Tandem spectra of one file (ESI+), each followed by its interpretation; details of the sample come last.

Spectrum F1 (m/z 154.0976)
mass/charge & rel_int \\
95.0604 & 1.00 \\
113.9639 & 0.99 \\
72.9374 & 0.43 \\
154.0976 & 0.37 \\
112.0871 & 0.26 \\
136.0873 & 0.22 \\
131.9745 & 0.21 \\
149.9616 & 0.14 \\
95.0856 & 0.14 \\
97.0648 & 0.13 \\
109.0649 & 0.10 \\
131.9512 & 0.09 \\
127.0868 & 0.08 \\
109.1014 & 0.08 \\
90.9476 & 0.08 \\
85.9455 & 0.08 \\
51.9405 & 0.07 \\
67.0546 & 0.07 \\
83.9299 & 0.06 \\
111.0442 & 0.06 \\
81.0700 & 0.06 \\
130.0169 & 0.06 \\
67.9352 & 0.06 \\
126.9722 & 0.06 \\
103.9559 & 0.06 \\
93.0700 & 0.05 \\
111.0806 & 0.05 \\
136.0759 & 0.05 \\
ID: Tentatively N-Acetylhistamine, CC(=O)NCCc1c[nH]cn1 or a related isomer (C7H11N3O, [M+H]+). Elutes at 45 s.

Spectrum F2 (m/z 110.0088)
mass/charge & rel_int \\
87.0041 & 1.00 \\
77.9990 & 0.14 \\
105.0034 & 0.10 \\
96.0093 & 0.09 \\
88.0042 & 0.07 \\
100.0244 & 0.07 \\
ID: Reads as magnesium adduct ion (MgC3H4NO2+). Confidence 0.94. Elutes at 45 s.

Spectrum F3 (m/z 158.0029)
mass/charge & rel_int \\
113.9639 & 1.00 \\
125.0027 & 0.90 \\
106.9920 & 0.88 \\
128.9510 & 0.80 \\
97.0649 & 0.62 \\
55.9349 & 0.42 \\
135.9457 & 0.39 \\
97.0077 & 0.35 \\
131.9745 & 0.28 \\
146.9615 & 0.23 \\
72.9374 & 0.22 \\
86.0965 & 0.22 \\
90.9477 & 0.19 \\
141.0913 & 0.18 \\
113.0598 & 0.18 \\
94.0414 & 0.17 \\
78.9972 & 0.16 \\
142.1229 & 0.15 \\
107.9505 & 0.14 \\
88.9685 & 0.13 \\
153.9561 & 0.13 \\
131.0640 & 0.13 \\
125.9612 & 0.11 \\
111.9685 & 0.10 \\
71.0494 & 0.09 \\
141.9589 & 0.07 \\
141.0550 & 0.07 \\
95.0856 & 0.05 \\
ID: Reads as iron adduct ion (FeC5H10O2+). Confidence 0.97. Elutes at 47 s.

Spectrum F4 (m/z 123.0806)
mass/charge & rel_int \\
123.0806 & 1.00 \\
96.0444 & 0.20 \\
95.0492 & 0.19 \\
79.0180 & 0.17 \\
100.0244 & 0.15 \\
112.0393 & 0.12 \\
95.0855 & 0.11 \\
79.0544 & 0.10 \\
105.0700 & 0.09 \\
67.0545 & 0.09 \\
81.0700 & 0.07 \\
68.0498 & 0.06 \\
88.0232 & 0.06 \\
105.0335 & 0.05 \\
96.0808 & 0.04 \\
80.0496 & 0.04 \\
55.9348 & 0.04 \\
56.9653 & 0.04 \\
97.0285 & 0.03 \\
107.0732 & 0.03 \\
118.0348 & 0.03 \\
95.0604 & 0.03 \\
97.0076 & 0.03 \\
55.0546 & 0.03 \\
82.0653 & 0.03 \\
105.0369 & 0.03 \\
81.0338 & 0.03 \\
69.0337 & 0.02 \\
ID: Ion C8H11O+, likely [M+H]+ of C8H10O; structure open. Elutes at 48 s.

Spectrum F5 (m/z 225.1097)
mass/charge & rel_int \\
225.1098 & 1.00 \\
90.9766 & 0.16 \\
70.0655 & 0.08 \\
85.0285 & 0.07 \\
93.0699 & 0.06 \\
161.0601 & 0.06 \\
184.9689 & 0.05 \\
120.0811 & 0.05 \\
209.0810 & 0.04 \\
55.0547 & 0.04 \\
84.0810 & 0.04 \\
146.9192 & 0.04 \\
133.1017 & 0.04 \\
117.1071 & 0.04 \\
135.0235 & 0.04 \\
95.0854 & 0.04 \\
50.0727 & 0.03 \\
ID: Low-mass fragments fit 120.0811 C8H10N+, 95.0854 C7H11+, 85.0285 C4H5O2+, 84.0810 C5H10N+, 70.0655 C4H8N+, 55.0547 C4H7+. Elutes at 49 s.

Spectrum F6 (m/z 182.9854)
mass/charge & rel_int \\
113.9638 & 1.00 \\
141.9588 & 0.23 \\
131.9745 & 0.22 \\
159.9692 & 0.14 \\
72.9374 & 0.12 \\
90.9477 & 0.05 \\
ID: Likely inorganic or metal-containing ion. Confidence 0.80. Elutes at 50 s.

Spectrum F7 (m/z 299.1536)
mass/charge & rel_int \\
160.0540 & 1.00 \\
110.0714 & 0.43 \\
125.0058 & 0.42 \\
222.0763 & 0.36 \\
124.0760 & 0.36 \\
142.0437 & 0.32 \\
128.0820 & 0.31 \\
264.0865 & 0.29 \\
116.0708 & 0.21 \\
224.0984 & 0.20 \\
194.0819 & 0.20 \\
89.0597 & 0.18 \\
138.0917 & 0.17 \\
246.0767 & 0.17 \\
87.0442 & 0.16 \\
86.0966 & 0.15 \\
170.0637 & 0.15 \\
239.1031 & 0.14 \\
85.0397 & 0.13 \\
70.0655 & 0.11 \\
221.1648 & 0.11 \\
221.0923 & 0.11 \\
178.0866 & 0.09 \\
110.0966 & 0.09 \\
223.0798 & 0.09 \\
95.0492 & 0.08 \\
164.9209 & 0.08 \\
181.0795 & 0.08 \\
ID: Ion C13H23N4O2S+, likely [M+H]+ of C13H22N4O2S; structure open. Likely class: Organonitrogen compounds. This scan alone may not settle the call. Confidence 0.84. Elutes at 51 s.
Fragment ions: m/z 70.0655 C4H8N+; m/z 85.0397 C3H5N2O+; m/z 86.0966 C5H12N+; m/z 87.0442 C4H7O2+; m/z 95.0492 C6H7O+; m/z 110.0714 C5H8N3+; m/z 110.0966 C7H12N+; m/z 116.0708 C5H10NO2+; m/z 124.0760 C7H10NO+; m/z 125.0058 C6H5OS+; m/z 128.0820 C5H10N3O+; m/z 138.0917 C8H12NO+; m/z 142.0437 C5H8N3S+; m/z 160.0540 C5H10N3OS+; m/z 170.0637 C8H12NOS+; m/z 178.0866 C10H12NO2+; m/z 181.0795 C9H13N2S+; m/z 221.1648 C13H21N2O+; m/z 224.0984 C11H16N2OS+•

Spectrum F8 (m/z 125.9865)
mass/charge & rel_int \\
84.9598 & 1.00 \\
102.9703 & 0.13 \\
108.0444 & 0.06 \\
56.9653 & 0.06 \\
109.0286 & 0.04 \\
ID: Reads as calcium adduct ion (CaC3H4NO2+). Confidence 0.65. Elutes at 52 s.

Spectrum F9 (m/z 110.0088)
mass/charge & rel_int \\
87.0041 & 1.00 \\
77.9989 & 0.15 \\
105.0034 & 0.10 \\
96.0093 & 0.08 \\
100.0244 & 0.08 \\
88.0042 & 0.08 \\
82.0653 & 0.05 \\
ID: Reads as magnesium adduct ion (MgC3H4NO2+). Confidence 0.94. Elutes at 57 s.

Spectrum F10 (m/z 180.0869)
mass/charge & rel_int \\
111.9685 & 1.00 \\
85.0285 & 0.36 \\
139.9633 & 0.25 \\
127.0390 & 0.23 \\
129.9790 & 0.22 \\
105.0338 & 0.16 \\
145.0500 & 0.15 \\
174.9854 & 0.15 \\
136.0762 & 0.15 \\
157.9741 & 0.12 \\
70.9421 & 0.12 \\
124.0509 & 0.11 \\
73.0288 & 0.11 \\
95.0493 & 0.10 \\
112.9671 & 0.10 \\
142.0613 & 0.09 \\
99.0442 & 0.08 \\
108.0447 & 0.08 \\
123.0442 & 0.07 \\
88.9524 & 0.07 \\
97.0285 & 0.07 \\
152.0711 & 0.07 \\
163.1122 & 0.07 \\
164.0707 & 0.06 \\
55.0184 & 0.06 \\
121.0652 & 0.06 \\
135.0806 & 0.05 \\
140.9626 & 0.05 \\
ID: Ion C6H14NO5+, likely [M+NH4]+ of C6H10O5; structure open. Much of the strong signal is not assigned to this ion. Elutes at 57 s.

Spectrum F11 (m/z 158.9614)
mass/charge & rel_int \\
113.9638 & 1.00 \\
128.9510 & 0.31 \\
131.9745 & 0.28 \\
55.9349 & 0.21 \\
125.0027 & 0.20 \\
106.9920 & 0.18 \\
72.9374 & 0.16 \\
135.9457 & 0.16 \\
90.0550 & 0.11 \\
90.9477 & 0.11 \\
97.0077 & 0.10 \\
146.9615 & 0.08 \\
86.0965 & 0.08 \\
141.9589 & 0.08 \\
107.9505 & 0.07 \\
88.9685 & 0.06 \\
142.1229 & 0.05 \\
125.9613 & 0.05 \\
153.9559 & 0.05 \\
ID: Likely inorganic or metal-containing ion. Confidence 0.80. Elutes at 58 s.

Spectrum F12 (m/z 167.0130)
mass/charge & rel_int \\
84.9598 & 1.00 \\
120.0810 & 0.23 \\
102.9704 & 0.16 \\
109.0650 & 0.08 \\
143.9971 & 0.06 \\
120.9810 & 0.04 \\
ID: Reads as calcium adduct ion (CaC5H7N2O2+). Confidence 0.54. Elutes at 60 s.

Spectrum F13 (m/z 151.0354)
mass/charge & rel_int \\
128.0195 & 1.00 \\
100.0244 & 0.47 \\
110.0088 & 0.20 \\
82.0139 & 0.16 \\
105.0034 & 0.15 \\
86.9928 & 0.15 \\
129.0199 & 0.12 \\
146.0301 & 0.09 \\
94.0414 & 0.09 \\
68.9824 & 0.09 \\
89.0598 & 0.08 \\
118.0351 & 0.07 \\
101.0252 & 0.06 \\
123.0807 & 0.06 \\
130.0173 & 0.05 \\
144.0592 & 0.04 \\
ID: Reads as magnesium adduct ion (MgC5H7N2O2+). Confidence 0.79. Elutes at 60 s.

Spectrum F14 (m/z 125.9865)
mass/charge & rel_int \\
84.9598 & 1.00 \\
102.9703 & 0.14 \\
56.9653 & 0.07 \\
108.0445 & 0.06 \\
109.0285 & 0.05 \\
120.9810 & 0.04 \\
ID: Reads as calcium adduct ion (CaC3H4NO2+). Confidence 0.65. Elutes at 63 s.

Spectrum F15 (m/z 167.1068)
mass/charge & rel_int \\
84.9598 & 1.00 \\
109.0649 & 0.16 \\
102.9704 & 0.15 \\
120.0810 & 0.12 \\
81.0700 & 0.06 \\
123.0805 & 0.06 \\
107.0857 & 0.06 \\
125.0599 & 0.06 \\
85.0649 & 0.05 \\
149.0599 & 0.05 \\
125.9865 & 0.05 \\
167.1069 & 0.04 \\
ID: Low-mass fragments fit 125.0599 C7H9O2+, 123.0805 C8H11O+, 120.0810 C8H10N+, 109.0649 C7H9O+, 107.0857 C8H11+, 85.0649 C5H9O+, 81.0700 C6H9+. Elutes at 64 s.

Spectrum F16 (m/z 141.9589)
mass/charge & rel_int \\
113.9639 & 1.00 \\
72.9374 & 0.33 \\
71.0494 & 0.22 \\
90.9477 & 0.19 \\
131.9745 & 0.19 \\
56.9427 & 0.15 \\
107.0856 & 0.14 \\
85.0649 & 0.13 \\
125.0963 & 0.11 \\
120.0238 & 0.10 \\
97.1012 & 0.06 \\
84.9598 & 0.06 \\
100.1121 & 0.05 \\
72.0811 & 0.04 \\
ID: Reads as iron adduct ion (FeC3H4NO2+). Confidence 0.97. Elutes at 65 s.

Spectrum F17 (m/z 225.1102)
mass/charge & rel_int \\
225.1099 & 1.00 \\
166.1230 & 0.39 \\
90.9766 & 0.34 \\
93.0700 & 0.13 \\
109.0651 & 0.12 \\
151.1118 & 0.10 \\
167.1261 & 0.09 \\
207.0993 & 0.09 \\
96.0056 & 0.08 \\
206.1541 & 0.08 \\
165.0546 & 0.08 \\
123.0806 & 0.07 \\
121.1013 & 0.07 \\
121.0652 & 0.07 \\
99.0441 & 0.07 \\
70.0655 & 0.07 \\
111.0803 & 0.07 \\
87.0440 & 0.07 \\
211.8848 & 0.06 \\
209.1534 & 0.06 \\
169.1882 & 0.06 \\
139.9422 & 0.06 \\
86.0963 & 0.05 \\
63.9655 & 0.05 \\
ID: Losses from the precursor: H2O to 207.0993. Low-mass fragments fit 151.1118 C10H15O+, 111.0803 C7H11O+, 99.0441 C5H7O2+, 87.0440 C4H7O2+, 86.0963 C5H12N+, 70.0655 C4H8N+. Elutes at 67 s.

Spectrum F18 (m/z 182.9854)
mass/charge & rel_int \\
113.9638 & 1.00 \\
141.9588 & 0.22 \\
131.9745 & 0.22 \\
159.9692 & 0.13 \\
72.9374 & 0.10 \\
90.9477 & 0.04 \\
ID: Likely inorganic or metal-containing ion. Confidence 0.80. Elutes at 69 s.

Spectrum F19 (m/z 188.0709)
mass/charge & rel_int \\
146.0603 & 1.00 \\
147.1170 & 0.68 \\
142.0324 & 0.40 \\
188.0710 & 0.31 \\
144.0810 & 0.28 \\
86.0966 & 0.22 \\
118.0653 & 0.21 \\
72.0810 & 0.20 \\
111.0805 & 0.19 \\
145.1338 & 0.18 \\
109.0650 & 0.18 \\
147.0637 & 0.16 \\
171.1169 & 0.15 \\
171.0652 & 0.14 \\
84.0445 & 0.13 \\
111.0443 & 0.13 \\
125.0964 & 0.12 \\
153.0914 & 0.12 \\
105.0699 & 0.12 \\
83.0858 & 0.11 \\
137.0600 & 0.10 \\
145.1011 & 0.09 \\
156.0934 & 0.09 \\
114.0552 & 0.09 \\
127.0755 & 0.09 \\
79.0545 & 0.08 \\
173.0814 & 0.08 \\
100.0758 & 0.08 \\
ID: Best ion formula, uncertain: C11H10NO2+. Elutes at 70 s.

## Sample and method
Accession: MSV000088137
